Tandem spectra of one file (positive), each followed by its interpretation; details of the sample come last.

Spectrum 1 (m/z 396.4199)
m/z 55.055 (I 2)
m/z 57.071 (I 11) = C4H9+
m/z 67.055 (I 7) = C5H7+
m/z 71.086 (I 7) = C5H11+
m/z 81.071 (I 18) = C6H9+
m/z 83.086 (I 2)
m/z 85.102 (I 4)
m/z 88.076 (I 2)
m/z 95.086 (I 4)
m/z 123.117 (I 3)
m/z 158.154 (I 100) = C9H20NO+
m/z 256.263 (I 8) = C16H34NO+
m/z 396.420 (I 53) = precursor
Call: Best ion formula, uncertain: C26H54NO+. Energy setting: 30.

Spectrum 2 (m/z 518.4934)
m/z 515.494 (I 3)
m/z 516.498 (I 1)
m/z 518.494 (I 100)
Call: Ion formula C34H64NO2+; adduct and structure open. This scan alone may not settle the call.

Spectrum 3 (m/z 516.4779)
m/z 55.055 (I 5) = C4H7+
m/z 57.071 (I 4) = C4H9+
m/z 67.055 (I 9) = C5H7+
m/z 69.071 (I 9) = C5H9+
m/z 71.050 (I 1) = C4H7O+
m/z 71.086 (I 2) = C5H11+
m/z 79.055 (I 3) = C6H7+
m/z 81.071 (I 11) = C6H9+
m/z 83.050 (I 2) = C5H7O+
m/z 83.086 (I 5) = C6H11+
m/z 85.065 (I 1) = C5H9O+
m/z 91.055 (I 2) = C7H7+
m/z 93.070 (I 4) = C7H9+
m/z 95.086 (I 13) = C7H11+
m/z 97.065 (I 1) = C6H9O+
m/z 97.102 (I 4) = C7H13+
m/z 107.086 (I 3) = C8H11+
m/z 109.102 (I 7) = C8H13+
m/z 113.060 (I 1) = C6H9O2+
m/z 119.086 (I 1) = C9H11+
m/z 121.101 (I 5) = C9H13+
m/z 123.117 (I 2) = C9H15+
m/z 133.101 (I 2) = C10H13+
m/z 135.117 (I 2) = C10H15+
m/z 147.117 (I 1) = C11H15+
m/z 149.096 (I 2) = C10H13O+
m/z 149.132 (I 2) = C11H17+
m/z 243.210 (I 1) = C18H27+
m/z 260.237 (I 3) = C18H30N+
m/z 261.221 (I 2)
m/z 264.268 (I 3)
m/z 266.284 (I 31) = C18H36N+
m/z 268.300 (I 6) = C18H38N+
m/z 278.248 (I 11) = C18H32NO+
m/z 498.466 (I 4)
m/z 516.477 (I 100) = precursor
Call: A weak lead: Cer 34:3;O2, C34H63NO3, [M+H-H2O]+. Energy setting: 30.

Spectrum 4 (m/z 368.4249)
m/z 57.071 (I 3) = C4H9+
m/z 58.066 (I 1) = C3H8N+
m/z 60.081 (I 9) = C3H10N+
m/z 61.024 (I 1)
m/z 71.086 (I 2) = C5H11+
m/z 85.102 (I 1) = C6H13+
m/z 88.076 (I 1)
m/z 92.104 (I 1)
m/z 92.108 (I 1)
m/z 102.092 (I 1)
m/z 113.060 (I 1)
m/z 116.107 (I 1)
m/z 130.123 (I 1)
m/z 158.154 (I 1)
m/z 256.263 (I 5)
m/z 368.425 (I 100) = precursor
Call: Ion formula C25H54N+; adduct and structure open. Likely class: Organonitrogen compounds. Energy setting: 30.
Candidates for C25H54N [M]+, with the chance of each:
  docosyl(trimethyl)azanium, CCCCCCCCCCCCCCCCCCCCCC[N+](C)(C)C (0.30)
  other (0.70)

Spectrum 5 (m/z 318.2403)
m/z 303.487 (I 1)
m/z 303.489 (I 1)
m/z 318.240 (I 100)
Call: Ion formula C18H33NNaO2+; adduct and structure open. Another ion of the same compound would help confirm this. Energy setting: 30.

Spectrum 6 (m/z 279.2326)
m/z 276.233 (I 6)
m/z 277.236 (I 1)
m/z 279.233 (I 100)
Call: Ion formula C18H31O2+; adduct and structure open. This scan alone may not settle the call.

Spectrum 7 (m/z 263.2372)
m/z 55.055 (I 7) = C4H7+
m/z 57.071 (I 9) = C4H9+
m/z 67.055 (I 39) = C5H7+
m/z 69.071 (I 9) = C5H9+
m/z 71.086 (I 7) = C5H11+
m/z 79.055 (I 9) = C6H7+
m/z 81.071 (I 57) = C6H9+
m/z 83.086 (I 11) = C6H11+
m/z 85.065 (I 5) = C5H9O+
m/z 91.055 (I 7) = C7H7+
m/z 93.070 (I 13) = C7H9+
m/z 95.086 (I 56) = C7H11+
m/z 97.065 (I 4) = C6H9O+
m/z 97.102 (I 5) = C7H13+
m/z 99.081 (I 5) = C6H11O+
m/z 105.070 (I 7) = C8H9+
m/z 107.086 (I 11) = C8H11+
m/z 109.102 (I 34) = C8H13+
m/z 113.096 (I 5) = C7H13O+
m/z 119.086 (I 8) = C9H11+
m/z 121.101 (I 12) = C9H13+
m/z 123.117 (I 20) = C9H15+
m/z 133.101 (I 14) = C10H13+
m/z 135.117 (I 9) = C10H15+
m/z 137.133 (I 9) = C10H17+
m/z 147.117 (I 11) = C11H15+
m/z 149.133 (I 9) = C11H17+
m/z 151.148 (I 6) = C11H19+
m/z 161.133 (I 11) = C12H17+
m/z 163.148 (I 8) = C12H19+
m/z 165.164 (I 7) = C12H21+ (C6H10O lost)
m/z 175.148 (I 7) = C13H19+ (C5H12O lost)
m/z 179.180 (I 4) = C13H23+ (C5H8O lost)
m/z 189.164 (I 4) = C14H21+ (C4H10O lost)
m/z 245.227 (I 38) = C18H29+ (H2O lost)
m/z 263.237 (I 100) = precursor
Call: Ion formula C18H31O+; adduct and structure open. Energy setting: 30.

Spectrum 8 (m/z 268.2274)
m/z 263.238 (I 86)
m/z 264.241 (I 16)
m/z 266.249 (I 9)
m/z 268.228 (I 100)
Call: Best ion formula, uncertain: C16H30NO2+. Some main peaks are unassigned, so the spectrum may be mixed.

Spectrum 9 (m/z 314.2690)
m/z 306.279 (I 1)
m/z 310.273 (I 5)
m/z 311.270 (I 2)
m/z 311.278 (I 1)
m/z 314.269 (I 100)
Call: Best ion formula, uncertain: C18H36NO3+.

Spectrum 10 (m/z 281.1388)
m/z 55.055 (I 17) = C4H7+
m/z 57.034 (I 14) = C3H5O+
m/z 57.071 (I 15) = C4H9+
m/z 61.029 (I 14) = C2H5O2+
m/z 67.055 (I 21) = C5H7+
m/z 68.058 (I 7)
m/z 69.034 (I 39) = C4H5O+
m/z 69.071 (I 27) = C5H9+
m/z 70.074 (I 9)
m/z 71.086 (I 11) = C5H11+
m/z 81.071 (I 34) = C6H9+
m/z 82.074 (I 14)
m/z 83.050 (I 13) = C5H7O+
m/z 83.086 (I 24) = C6H11+
m/z 84.090 (I 8)
m/z 85.029 (I 15) = C4H5O2+
m/z 91.040 (I 10) = C3H7O3+
m/z 93.070 (I 8) = C7H9+
m/z 95.086 (I 34) = C7H11+
m/z 96.089 (I 17)
m/z 97.102 (I 15) = C7H13+
m/z 107.086 (I 51) = C8H11+
m/z 109.102 (I 19) = C8H13+
m/z 110.105 (I 11)
m/z 111.045 (I 10) = C6H7O2+
m/z 119.086 (I 12) = C9H11+
m/z 121.101 (I 7) = C9H13+
m/z 123.117 (I 9) = C9H15+
m/z 124.120 (I 7)
m/z 129.055 (I 14) = C6H9O3+
m/z 133.101 (I 9) = C10H13+
m/z 134.105 (I 9)
m/z 135.081 (I 100) = C9H11O+
m/z 147.065 (I 9) = C6H11O4+
m/z 246.230 (I 36)
m/z 264.241 (I 38)
Call: Best ion formula, uncertain: C15H21O5+. Energy setting: 30.

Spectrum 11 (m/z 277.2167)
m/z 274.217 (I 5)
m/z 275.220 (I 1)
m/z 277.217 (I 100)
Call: Ion formula C18H29O2+; adduct and structure open. This scan alone may not settle the call.

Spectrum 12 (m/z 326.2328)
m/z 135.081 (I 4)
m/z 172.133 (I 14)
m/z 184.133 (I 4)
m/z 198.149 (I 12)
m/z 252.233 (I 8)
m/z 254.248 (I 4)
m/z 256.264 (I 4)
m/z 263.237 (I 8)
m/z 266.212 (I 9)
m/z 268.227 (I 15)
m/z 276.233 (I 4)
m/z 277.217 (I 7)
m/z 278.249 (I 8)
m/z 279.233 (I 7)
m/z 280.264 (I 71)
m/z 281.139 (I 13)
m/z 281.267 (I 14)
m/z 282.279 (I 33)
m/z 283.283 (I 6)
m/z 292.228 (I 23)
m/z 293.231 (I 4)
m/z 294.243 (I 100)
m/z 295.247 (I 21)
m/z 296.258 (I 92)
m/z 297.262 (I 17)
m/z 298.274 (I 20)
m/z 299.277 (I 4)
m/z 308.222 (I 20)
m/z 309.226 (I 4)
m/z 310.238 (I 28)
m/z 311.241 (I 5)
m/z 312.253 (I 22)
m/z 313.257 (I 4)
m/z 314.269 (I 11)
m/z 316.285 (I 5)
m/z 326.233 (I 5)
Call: Ion formula C18H32NO4+; adduct and structure open. Some main peaks are unassigned, so the spectrum may be mixed.

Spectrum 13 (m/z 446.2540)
m/z 69.034 (I 8) = C4H5O+
m/z 83.050 (I 3)
m/z 85.029 (I 2)
m/z 91.055 (I 2)
m/z 107.086 (I 11) = C8H11+
m/z 111.044 (I 3)
m/z 119.086 (I 100) = C9H11+
m/z 129.055 (I 4)
m/z 133.065 (I 4) = C9H9O+
m/z 135.081 (I 27) = C9H11O+
m/z 147.065 (I 5) = C6H11O4+
m/z 281.138 (I 5) = C15H21O5+
m/z 415.212 (I 19) = C24H31O6+ (CH5N lost)
m/z 429.192 (I 3)
Call: Likely formula C25H32O6 ([M+NH4]+, ion C25H36NO6+). Energy setting: 30.
Candidates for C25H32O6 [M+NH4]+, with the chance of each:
  Cc1ccc(C2OC(C(O)CO)C3OC(c4ccc(C)c(C)c4)OC(C)C3O2)cc1C (0.13)
  Cc1ccc(C2OC3COC(c4ccc(C(C)C)cc4)OC3C(C(O)CO)O2)cc1C (0.09)
  Cc1ccc(C2OCC3OC(c4ccc(C(C)C)cc4)OC(C(O)CO)C3O2)cc1C (0.05)
  other (0.73)

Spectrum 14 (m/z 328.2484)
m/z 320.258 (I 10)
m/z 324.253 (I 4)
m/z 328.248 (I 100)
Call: Ion formula C18H34NO4+; adduct and structure open. This scan alone may not settle the call.

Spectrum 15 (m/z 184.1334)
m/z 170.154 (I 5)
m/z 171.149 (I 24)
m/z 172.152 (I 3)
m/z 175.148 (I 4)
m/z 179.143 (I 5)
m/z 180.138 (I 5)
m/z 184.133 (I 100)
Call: Best ion formula, uncertain: C10H18NO2+.

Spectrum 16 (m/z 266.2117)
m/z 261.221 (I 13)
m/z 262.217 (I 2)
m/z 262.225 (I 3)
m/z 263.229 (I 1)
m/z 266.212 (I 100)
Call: Ion formula C16H28NO2+; adduct and structure open. This scan alone may not settle the call.
